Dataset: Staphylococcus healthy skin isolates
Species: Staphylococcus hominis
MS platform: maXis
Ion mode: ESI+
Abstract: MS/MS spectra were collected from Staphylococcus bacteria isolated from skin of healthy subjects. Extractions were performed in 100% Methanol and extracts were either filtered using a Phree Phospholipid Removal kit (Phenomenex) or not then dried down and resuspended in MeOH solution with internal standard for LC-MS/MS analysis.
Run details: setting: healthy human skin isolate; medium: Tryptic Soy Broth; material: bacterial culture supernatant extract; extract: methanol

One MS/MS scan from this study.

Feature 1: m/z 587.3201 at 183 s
116.073 7
169.136 5
183.151 5 C10H19N2O+
211.147 5 C16H19+
215.102 4
215.141 14
217.112 5
217.133 6 C13H17N2O+
227.106 5
229.156 100 C11H21N2O3+
230.114 31 C9H16N3O4+
230.159 15
231.124 7
235.144 5 C13H19N2O2+
244.133 7 C15H18NO2+
245.114 6
247.131 5
251.145 6
263.140 9
286.176 30
314.207 6 C15H28N3O4+
326.212 7 C21H28NO2+
328.224 11
344.190 10 C14H26N5O5+
360.193 5
362.203 6
530.270 5
587.319 35 C29H43N6O7+ (precursor)
Result: Likely formula C29H42N6O7 ([M+H]+, ion C29H43N6O7+). A better scan would help confirm this.
